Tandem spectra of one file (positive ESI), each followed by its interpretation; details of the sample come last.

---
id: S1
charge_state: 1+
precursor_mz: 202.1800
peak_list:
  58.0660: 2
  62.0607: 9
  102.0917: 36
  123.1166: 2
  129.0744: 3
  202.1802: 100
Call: Tentatively 4-Hydroxy-1-(2-hydroxyethyl)-2,2,6,6-tetramethylpiperidine, CC1(C)CC(O)CC(C)(C)N1CCO or a related isomer (C11H23NO2, [M+H]+). Estimated probability 0.52. Retention 11.1 min. CE 35.
Ranked candidates for C11H23NO2 [M+H]+: 4-Hydroxy-1-(2-hydroxyethyl)-2,2,6,6-tetramethylpiperidine, CC1(C)CC(O)CC(C)(C)N1CCO 0.39 | 1-(2-hydroxyethyl)-2,2,5,6-tetramethylpiperidin-4-ol, CC1C(O)CC(C)(C)N(CCO)C1C 0.04 | 1-(2-hydroxyethyl)-2,2,5,5-tetramethylpiperidin-4-ol, CC1(C)CN(CCO)C(C)(C)CC1O 0.04 | something else 0.53
Peak assignments: 58.0660 = C3H8N+ | 62.0607 = C2H8NO+ | 102.0917 = C5H12NO+ | 123.1166 = C9H15+ (loss of C2H9NO2) | 202.1802 = C11H24NO2+ precursor

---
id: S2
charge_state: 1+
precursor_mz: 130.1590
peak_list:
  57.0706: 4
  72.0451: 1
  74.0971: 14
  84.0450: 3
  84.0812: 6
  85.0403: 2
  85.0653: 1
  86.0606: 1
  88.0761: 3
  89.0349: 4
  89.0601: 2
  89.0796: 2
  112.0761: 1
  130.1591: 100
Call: The ion is C8H20N+. Retention 10.9 min. CE 35.

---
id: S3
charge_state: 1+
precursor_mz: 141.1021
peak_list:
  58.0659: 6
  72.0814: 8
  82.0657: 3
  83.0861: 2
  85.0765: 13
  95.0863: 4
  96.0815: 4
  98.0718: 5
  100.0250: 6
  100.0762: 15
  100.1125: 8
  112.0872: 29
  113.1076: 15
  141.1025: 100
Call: The ion is C7H13N2O+. Estimated probability 0.99. The spectrum may be mixed. Retention 11.2 min. CE 35.
Peak assignments: 58.0659 = C3H8N+ (loss of C4H5NO) | 72.0814 = C4H10N+ (loss of C3H3NO) | 82.0657 = C5H8N+ (loss of C2H5NO) | 83.0861 = C6H11+ (loss of CH2N2O) | 85.0765 = C4H9N2+ (loss of C3H4O) | 96.0815 = C6H10N+ (loss of CH3NO) | 100.0762 = C5H10NO+ (loss of C2H3N) | 113.1076 = C6H13N2+ (loss of CO) | 141.1025 = C7H13N2O+ precursor

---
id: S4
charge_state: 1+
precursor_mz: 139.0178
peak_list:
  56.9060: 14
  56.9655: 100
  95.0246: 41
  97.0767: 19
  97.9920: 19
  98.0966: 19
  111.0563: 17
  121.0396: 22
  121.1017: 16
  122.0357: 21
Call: Formula: undetermined. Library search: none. The spectrum may be mixed. Retention 10.9 min. CE 35.

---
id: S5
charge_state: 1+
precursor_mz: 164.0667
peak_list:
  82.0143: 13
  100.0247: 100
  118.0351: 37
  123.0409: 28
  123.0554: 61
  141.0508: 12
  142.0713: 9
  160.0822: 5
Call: Reads as magnesium adduct ion (MgC6H10N3O+). Estimated probability 0.56. Retention 10.9 min. CE 35.

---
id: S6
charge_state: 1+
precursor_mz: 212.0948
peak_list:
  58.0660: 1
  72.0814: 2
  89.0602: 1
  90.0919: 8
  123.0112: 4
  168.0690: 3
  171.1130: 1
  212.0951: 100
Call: The ion is C7H18NO4S+. Estimated probability 1.00. Retention 11.0 min. CE 35.
Ranked candidates for C7H17NO4S [M+H]+: C[N+](C)(CCO)CCCS(=O)(=O)[O-] 0.30 | something else 0.70
Peak assignments: 58.0660 = C3H8N+ | 72.0814 = C4H10N+ | 89.0602 = C4H9O2+ | 90.0919 = C4H12NO+ | 123.0112 = C3H7O3S+ (loss of C4H11NO) | 168.0690 = C5H14NO3S+ (loss of C2H4O) | 212.0951 = C7H18NO4S+ precursor

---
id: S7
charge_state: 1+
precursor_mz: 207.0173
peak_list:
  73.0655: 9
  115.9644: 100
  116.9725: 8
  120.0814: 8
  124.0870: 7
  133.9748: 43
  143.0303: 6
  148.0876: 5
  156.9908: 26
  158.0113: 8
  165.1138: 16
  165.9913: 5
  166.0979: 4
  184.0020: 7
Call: Likely inorganic or metal-containing ion. A better scan would help confirm this. Estimated probability 0.78. Retention 11.1 min. CE 35.

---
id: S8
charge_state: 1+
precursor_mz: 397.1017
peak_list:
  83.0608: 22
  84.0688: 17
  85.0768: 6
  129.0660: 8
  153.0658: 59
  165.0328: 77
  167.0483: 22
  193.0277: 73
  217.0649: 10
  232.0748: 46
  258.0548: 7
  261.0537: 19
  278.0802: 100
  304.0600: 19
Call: Fragments with one fitting formula: 85.0768 C4H9N2+. Ranked ion formulas (unconfirmed): C12H21N4O9S+ 0.14; C13H22N2O10P+ 0.09. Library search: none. Retention 10.9 min. CE 35.

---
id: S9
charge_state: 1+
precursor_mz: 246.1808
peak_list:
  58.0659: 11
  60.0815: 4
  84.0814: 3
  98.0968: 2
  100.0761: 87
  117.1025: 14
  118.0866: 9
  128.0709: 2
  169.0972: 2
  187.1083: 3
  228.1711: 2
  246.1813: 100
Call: Likely formula C11H24N3O3 ([M]+, ion C11H24N3O3+). Class: Carboxylic acids and derivatives. Estimated probability 0.71. Retention 11.2 min. CE 35.
Ranked candidates for C11H24N3O3 [M]+: C[N+](C)(C)CC(=O)NCCCCC(N)C(=O)O 0.22 | C[N+](C)(C)CC(=O)NC(CCCCN)C(=O)O (in silico) 0.12 | something else 0.66
Peak assignments: 58.0659 = C3H8N+ | 60.0815 = C3H10N+ | 100.0761 = C5H10NO+ | 117.1025 = C5H13N2O+ | 118.0866 = C5H12NO2+ | 246.1813 = C11H24N3O3+ precursor

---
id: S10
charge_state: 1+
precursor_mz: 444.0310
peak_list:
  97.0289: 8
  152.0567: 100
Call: [M+H]+ of C10H15N5O11P2, probably Guanosine diphosphate, Nc1nc(=O)c2ncn(C3OC(COP(=O)(O)OP(=O)(O)O)C(O)C3O)c2[nH]1. Class: Purine nucleotides. Estimated probability 0.74. Retention 10.8 min. CE 35.
Ranked candidates for C10H15N5O11P2 [M+H]+: Guanosine diphosphate, Nc1nc(=O)c2ncn(C3OC(COP(=O)(O)OP(=O)(O)O)C(O)C3O)c2[nH]1 0.74 | something else 0.26
Peak assignments: 97.0289 = C5H5O2+

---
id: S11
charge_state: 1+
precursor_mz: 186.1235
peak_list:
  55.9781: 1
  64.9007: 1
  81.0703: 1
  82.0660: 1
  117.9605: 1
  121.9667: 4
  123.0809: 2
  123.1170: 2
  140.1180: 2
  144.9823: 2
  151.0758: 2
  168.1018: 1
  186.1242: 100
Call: Precursor loses CH2O2 to 140.1180. Fragments with one fitting formula: 82.0660 C5H8N+. Formula: undetermined. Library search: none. Retention 11.1 min. CE 35.

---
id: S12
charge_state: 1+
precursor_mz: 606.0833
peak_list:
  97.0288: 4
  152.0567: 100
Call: [M+H]+ of C16H25N5O16P2; probably Guanosine diphosphate mannose, Nc1nc2c(ncn2C2OC(COP(=O)(O)OP(=O)(O)OC3OC(CO)C(O)C(O)C3O)C(O)C2O)c(=O)[nH]1 or a near isomer. Class: Purine nucleotides. Estimated probability 0.81. Retention 11.1 min. CE 35.
Ranked candidates for C16H25N5O16P2 [M+H]+: Guanosine diphosphate mannose, Nc1nc2c(ncn2C2OC(COP(=O)(O)OP(=O)(O)OC3OC(CO)C(O)C(O)C3O)C(O)C2O)c(=O)[nH]1 0.44 | Nc1nc2c(ncn2C2OC(COP(=O)(OC(CO)C(O)C(O)C(O)C=O)OP(=O)(O)O)C(O)C2O)c(=O)[nH]1 0.10 | Nc1nc2c(ncn2C2OC(COP(=O)(O)OP(=O)(O)OCC3OC(O)C(O)C(O)C3O)C(O)C2O)c(=O)[nH]1 0.08 | Nc1nc2c(ncn2C2OC(COP(=O)(O)OP(=O)(O)OC3(CO)OC(CO)C(O)C3O)C(O)C2O)c(=O)[nH]1 0.05 | Nc1[nH]c(=O)nc2c1ncn2C1OC(COP(=O)(O)OP(=O)(O)OC2OC(CO)C(O)C(O)C2O)C(O)C1O 0.04 | something else 0.29
Peak assignments: 97.0288 = C5H5O2+

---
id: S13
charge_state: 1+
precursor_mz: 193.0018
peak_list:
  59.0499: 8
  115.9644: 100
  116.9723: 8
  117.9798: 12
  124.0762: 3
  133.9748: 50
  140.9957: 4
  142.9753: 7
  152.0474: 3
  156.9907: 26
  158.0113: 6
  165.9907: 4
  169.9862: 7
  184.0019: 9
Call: Likely inorganic or metal-containing ion. Estimated probability 0.80. Retention 11.2 min. CE 35.

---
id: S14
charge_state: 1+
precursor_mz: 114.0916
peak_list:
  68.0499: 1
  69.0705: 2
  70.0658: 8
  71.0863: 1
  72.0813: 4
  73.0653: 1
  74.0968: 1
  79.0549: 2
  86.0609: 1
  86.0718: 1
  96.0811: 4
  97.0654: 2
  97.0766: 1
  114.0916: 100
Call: The ion is C6H12NO+. A better scan would help confirm this. Estimated probability 0.98. Retention 11.2 min. CE 35.
Peak assignments: 68.0499 = C4H6N+ (loss of C2H6O) | 69.0705 = C5H9+ (loss of CH3NO) | 70.0658 = C4H8N+ (loss of C2H4O) | 71.0863 = C5H11+ (loss of HNCO) | 72.0813 = C4H10N+ (loss of C2H2O) | 73.0653 = C4H9O+ (loss of C2H3N) | 79.0549 = C6H7+ (loss of H2O + NH3) | 86.0609 = C4H8NO+ (loss of C2H4) | 96.0811 = C6H10N+ (loss of H2O) | 97.0654 = C6H9O+ (loss of NH3) | 114.0916 = C6H12NO+ precursor

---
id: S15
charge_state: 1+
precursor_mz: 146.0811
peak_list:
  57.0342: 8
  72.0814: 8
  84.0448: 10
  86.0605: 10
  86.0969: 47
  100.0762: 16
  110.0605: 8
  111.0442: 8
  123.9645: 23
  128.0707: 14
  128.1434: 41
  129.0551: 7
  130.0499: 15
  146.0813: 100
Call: Likely formula C6H11NO3 ([M+H]+, ion C6H12NO3+). Estimated probability 0.79. The spectrum may be mixed. Retention 11.1 min. CE 35.
Peak assignments: 57.0342 = C3H5O+ (loss of C3H7NO2) | 72.0814 = C4H10N+ (loss of C2H2O3) | 84.0448 = C4H6NO+ (loss of C2H6O2) | 86.0605 = C4H8NO+ (loss of C2H4O2) | 100.0762 = C5H10NO+ (loss of CH2O2) | 110.0605 = C6H8NO+ (loss of 2 H2O) | 111.0442 = C6H7O2+ (loss of H2O + NH3) | 128.0707 = C6H10NO2+ (loss of H2O) | 129.0551 = C6H9O3+ (loss of NH3) | 130.0499 = C5H8NO3+ (loss of CH4) | 146.0813 = C6H12NO3+ precursor

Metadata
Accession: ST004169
